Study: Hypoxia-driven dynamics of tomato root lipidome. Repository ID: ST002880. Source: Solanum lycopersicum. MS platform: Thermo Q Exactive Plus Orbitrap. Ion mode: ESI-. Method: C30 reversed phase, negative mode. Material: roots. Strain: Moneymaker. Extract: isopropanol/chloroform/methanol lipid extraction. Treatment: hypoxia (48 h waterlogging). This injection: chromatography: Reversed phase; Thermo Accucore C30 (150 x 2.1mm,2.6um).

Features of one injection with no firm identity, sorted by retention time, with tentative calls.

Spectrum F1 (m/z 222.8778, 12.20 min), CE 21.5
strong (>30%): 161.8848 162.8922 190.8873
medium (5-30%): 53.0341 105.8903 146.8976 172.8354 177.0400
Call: Reads as inorganic or metal-containing ion.

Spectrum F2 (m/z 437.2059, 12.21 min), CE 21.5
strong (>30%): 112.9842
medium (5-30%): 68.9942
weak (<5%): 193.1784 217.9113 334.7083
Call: Ion formula probably C23H30N2NaO5-. This ion alone may not settle the call.

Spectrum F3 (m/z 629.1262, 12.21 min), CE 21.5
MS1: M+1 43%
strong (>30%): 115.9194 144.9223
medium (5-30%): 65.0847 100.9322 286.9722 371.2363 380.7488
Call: Reads as inorganic or metal-containing ion. This scan alone may not settle the call.

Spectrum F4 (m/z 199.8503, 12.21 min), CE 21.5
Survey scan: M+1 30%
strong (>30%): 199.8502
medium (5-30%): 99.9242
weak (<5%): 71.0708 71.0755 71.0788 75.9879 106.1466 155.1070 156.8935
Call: Reads as inorganic or metal-containing ion. This scan alone may not settle the call.

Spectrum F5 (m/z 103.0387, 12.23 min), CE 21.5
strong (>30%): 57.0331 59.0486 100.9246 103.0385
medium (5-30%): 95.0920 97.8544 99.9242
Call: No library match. No confident formula. Neutral losses: CO2 to 59.0486, CH2O2 to 57.0331. The spectrum may be mixed.

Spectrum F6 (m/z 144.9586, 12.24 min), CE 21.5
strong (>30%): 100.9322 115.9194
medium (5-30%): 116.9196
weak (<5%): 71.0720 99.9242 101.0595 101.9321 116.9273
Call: Reads as inorganic or metal-containing ion. The spectrum may be mixed.

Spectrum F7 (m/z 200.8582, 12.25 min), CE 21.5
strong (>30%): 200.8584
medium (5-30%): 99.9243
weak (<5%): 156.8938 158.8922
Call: Reads as inorganic or metal-containing ion.

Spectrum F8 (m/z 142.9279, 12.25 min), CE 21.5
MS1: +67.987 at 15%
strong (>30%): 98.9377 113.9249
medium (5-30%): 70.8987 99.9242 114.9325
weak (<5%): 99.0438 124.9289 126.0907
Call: Reads as inorganic or metal-containing ion.

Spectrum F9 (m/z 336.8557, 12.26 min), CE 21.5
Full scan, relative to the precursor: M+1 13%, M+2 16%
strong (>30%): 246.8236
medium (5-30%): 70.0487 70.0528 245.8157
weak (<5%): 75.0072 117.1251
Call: Reads as inorganic or metal-containing ion. This scan alone may not settle the call.

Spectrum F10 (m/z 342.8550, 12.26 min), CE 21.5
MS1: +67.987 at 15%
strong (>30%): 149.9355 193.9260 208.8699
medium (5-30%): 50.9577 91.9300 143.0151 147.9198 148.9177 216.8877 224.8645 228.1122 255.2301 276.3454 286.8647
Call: Reads as inorganic or metal-containing ion.

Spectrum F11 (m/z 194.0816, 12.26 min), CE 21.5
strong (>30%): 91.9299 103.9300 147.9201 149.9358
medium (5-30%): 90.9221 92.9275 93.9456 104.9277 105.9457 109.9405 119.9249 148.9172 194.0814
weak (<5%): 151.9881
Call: Reads as inorganic or metal-containing ion. The spectrum may be mixed.

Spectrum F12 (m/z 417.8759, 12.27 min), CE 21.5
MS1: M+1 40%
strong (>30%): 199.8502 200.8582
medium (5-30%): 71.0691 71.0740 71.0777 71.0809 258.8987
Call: Reads as inorganic or metal-containing ion.

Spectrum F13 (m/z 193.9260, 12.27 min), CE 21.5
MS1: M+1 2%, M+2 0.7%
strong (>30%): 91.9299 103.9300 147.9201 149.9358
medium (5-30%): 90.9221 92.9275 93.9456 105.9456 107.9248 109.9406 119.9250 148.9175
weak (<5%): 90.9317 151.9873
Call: Reads as inorganic or metal-containing ion.

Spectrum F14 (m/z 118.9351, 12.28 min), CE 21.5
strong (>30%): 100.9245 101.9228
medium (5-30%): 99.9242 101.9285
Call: Reads as inorganic or metal-containing ion. The spectrum may be mixed.

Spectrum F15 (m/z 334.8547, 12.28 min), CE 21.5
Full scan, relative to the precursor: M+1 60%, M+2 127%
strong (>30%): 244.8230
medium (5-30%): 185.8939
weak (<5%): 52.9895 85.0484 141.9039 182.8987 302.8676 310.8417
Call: Reads as inorganic or metal-containing ion.

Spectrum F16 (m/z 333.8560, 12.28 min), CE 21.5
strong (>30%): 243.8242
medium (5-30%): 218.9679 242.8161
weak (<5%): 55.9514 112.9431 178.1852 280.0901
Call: Reads as inorganic or metal-containing ion. This scan alone may not settle the call.

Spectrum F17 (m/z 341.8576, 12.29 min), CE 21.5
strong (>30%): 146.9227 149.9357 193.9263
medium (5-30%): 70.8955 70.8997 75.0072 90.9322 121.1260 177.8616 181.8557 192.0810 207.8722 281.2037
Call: Reads as inorganic or metal-containing ion.

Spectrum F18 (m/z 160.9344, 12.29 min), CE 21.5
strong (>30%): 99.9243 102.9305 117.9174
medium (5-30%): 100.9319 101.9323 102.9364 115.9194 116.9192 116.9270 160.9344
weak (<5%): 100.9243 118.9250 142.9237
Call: Reads as inorganic or metal-containing ion. The spectrum may be mixed.

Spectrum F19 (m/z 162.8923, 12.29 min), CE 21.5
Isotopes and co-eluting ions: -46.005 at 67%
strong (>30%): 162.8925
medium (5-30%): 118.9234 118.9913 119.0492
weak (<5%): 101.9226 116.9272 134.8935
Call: Reads as inorganic or metal-containing ion. This scan alone may not settle the call.

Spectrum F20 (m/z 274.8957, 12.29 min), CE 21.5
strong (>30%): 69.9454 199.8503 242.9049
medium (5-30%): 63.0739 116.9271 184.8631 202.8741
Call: Reads as inorganic or metal-containing ion.

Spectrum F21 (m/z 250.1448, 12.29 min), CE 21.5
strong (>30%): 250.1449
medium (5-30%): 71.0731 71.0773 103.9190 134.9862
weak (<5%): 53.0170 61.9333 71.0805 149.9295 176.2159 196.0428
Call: Reads as inorganic or metal-containing ion. This scan alone may not settle the call.

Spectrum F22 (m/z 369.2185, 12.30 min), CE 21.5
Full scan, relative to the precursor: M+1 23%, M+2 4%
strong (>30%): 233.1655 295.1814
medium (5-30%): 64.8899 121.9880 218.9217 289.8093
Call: Ion formula probably C22H29N2O3-. This scan alone may not settle the call.
Peak formulas, by exact mass: 233.1655 C14H21N2O- (C8H8O2 lost); 295.1814 C19H23N2O- (C3H6O2 lost)

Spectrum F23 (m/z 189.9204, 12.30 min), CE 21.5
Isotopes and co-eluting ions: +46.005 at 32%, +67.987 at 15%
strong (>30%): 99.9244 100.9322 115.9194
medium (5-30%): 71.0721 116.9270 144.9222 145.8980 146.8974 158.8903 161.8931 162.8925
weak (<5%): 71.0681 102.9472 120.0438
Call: Reads as inorganic or metal-containing ion.

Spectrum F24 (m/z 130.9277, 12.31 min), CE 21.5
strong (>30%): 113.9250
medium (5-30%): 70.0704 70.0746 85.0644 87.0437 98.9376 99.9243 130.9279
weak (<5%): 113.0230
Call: Reads as inorganic or metal-containing ion.

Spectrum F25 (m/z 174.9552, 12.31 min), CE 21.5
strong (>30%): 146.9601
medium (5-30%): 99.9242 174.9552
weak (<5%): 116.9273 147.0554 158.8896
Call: Reads as inorganic or metal-containing ion.

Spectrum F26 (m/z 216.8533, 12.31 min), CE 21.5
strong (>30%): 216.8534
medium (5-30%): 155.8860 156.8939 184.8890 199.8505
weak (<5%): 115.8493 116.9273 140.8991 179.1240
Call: Reads as inorganic or metal-containing ion.

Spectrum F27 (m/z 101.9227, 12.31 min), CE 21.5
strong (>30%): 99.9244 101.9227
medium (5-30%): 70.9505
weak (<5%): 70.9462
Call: Reads as inorganic or metal-containing ion. This scan alone may not settle the call. The spectrum may be mixed.

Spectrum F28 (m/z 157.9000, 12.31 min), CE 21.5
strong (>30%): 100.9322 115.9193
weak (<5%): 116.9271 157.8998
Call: Reads as inorganic or metal-containing ion.

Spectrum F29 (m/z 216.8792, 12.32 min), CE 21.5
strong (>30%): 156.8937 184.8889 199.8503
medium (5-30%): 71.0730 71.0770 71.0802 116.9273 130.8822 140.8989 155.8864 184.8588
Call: Reads as inorganic or metal-containing ion. The spectrum may be mixed.
